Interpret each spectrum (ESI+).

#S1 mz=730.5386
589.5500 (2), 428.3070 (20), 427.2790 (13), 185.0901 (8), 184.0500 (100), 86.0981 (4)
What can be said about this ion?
Composition C40H77NO8P+; not identified further. This scan alone may not settle the call. Retention 26.1 min.

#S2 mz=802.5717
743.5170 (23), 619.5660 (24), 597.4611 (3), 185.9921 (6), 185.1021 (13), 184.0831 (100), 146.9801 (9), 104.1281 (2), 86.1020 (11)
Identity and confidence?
Best ion formula, uncertain: C45H82NNaO7P+. This scan alone may not settle the call. Retention 26.1 min.

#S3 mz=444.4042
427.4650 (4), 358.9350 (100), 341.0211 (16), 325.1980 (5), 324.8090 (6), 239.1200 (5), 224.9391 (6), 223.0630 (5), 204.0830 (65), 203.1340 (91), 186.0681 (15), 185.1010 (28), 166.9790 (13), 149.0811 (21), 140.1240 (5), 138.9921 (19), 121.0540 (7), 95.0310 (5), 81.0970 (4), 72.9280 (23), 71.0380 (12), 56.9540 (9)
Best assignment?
Composition C26H54NO4+; not identified further. This scan alone may not settle the call. Much of the strong signal is not assigned to this ion. Retention 26.1 min.

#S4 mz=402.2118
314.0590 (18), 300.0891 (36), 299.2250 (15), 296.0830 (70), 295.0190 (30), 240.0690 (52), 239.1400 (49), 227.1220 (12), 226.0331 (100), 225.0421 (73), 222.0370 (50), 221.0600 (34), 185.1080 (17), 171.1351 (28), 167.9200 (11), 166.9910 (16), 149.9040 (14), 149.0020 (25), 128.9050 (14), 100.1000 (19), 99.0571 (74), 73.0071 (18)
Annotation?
Reads as siloxane background ion. This scan alone may not settle the call. (p = 0.93). Retention 26.1 min.

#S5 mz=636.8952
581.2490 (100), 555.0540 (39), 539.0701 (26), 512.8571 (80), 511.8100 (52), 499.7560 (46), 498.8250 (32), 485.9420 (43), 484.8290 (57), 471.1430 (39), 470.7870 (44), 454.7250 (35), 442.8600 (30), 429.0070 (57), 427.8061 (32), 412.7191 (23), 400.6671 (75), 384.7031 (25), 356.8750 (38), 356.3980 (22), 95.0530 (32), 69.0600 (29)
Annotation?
Reads as inorganic or metal-containing ion. (p = 0.65). Retention 26.2 min.

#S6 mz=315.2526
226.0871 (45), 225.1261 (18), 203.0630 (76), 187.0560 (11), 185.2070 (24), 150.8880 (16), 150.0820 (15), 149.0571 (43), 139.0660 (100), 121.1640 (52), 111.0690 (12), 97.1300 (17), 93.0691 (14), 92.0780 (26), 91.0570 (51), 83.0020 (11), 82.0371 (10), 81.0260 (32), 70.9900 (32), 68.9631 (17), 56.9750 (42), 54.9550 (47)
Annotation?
Unassigned. Retention 26.2 min.

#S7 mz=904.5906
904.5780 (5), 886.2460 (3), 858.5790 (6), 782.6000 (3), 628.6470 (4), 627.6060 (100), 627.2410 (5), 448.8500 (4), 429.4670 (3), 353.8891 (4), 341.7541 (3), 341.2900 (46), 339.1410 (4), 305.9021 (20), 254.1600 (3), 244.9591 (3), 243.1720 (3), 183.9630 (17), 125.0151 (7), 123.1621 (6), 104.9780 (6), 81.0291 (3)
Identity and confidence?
Tentatively the lipid PI 38:4 (C47H83O13P, [M+NH4]+). (p = 0.57). Retention 26.2 min.
Peak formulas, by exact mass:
183.9630 C2H3NO7P+
627.6060 C43H79O2+
904.5780 C47H87NO13P+ (precursor)

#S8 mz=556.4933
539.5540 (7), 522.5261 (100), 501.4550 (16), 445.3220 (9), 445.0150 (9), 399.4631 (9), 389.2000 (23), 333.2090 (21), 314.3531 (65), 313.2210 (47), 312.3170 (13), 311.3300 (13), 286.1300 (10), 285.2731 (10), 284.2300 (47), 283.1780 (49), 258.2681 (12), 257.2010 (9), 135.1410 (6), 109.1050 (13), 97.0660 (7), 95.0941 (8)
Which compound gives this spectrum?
Composition C33H66NO5+; not identified further. This scan alone may not settle the call. Much of the strong signal is not assigned to this ion. Retention 26.2 min.

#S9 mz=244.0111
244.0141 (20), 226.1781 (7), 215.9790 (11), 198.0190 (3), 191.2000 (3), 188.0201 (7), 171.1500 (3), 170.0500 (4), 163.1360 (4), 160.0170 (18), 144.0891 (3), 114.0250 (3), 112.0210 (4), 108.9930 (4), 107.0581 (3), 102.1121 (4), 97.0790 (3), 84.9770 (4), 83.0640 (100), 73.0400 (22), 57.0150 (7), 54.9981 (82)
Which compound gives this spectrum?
Precursor loses C2H4 to 215.9790. Retention 26.2 min.

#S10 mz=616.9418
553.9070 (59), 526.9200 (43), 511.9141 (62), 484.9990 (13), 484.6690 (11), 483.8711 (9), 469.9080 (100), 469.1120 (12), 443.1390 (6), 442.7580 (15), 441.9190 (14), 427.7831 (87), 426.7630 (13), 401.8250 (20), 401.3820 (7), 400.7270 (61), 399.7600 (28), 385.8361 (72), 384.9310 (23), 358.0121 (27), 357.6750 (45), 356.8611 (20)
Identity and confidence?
Reads as inorganic or metal-containing ion. (p = 0.65). Retention 26.2 min.

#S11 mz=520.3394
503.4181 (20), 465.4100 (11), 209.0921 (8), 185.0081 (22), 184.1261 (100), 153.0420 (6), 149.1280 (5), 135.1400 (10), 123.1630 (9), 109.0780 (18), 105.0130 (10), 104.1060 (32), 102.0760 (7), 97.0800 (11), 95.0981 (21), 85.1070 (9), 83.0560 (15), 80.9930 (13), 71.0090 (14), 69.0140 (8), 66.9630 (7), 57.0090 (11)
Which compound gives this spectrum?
Best ion formula, uncertain: C26H51NO7P+. Retention 26.2 min.

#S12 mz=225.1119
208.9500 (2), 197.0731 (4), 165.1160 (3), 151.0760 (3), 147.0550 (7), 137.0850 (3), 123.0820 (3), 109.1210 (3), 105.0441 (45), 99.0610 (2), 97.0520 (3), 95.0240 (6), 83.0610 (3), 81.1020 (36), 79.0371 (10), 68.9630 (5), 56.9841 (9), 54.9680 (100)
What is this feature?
Composition C12H17O4+; not identified further. This scan alone may not settle the call. Retention 26.2 min.

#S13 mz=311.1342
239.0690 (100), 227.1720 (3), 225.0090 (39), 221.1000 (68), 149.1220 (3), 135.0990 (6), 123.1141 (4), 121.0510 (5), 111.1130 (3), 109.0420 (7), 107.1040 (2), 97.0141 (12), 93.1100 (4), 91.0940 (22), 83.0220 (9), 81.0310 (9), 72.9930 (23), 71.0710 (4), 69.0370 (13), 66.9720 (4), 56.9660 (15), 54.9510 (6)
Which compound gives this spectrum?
Reads as siloxane background ion. This scan alone may not settle the call. (p = 0.93). Retention 26.2 min.

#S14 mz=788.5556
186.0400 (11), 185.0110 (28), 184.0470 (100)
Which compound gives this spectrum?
Best ion formula, uncertain: C44H80NNaO7P+. This ion alone may not settle the call. Retention 26.2 min.

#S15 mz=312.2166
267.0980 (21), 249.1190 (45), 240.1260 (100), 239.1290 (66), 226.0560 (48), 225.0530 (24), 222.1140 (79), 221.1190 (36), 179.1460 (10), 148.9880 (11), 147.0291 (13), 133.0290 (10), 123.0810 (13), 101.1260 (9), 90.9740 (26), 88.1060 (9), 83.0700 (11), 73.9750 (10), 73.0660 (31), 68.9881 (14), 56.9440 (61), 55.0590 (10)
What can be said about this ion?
Best ion formula, uncertain: C17H30NO4+. Much of the strong signal is not assigned to this ion. Retention 26.2 min.

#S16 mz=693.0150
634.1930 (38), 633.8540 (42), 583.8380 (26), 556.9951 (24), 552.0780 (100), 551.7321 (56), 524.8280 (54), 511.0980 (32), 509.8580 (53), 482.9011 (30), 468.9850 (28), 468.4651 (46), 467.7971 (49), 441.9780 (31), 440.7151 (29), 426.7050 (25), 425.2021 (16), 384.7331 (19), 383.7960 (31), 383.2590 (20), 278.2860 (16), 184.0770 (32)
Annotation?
Reads as inorganic or metal-containing ion. (p = 0.65). Retention 26.2 min.

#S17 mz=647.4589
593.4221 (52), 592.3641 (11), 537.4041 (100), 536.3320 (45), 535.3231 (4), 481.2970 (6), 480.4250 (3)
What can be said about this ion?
Best ion formula, uncertain: C42H64O3P+. This scan alone may not settle the call. Retention 26.2 min.

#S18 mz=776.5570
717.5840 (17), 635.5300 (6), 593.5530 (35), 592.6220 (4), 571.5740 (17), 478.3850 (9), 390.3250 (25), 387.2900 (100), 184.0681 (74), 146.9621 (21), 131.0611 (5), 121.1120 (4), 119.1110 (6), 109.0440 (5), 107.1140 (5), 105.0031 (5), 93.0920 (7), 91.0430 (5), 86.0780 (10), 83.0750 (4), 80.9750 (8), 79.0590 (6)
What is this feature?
Best ion formula, uncertain: C45H79NO7P+. (p = 0.57). Retention 26.2 min.
Peak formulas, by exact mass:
593.5530 C41H71NO+•

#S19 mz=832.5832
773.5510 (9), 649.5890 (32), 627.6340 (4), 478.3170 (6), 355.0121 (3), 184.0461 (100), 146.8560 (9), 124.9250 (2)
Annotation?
Best ion formula, uncertain: C48H83NO8P+. This scan alone may not settle the call. Retention 26.2 min.

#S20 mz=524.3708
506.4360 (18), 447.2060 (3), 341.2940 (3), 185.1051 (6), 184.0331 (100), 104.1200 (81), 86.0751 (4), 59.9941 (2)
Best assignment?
Composition C26H55NO7P+; not identified further. This scan alone may not settle the call. Much of the strong signal is not assigned to this ion. Retention 26.2 min.

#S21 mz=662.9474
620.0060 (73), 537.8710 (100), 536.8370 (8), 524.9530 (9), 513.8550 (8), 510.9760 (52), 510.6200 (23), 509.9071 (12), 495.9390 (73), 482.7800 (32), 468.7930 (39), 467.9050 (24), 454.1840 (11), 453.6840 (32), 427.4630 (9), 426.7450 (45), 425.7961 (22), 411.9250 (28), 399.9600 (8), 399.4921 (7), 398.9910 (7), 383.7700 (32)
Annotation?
Reads as inorganic or metal-containing ion. (p = 0.65). Retention 26.2 min.

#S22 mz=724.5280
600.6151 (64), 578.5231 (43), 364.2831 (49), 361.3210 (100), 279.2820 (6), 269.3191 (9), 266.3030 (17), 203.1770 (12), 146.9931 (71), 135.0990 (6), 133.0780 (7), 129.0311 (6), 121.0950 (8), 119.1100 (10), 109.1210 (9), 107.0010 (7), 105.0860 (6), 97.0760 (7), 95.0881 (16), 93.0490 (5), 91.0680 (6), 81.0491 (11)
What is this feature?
Best ion formula, uncertain: C41H75NO7P+. This scan alone may not settle the call. Retention 26.2 min.

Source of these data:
Organism: Homo sapiens
Instrument: Orbitrap Eclipse
Study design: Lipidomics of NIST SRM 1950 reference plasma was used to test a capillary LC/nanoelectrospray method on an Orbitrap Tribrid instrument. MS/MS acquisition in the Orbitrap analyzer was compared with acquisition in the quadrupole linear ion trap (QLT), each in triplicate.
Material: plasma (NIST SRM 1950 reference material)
Method: MS/MS in quadrupole linear ion trap
Title: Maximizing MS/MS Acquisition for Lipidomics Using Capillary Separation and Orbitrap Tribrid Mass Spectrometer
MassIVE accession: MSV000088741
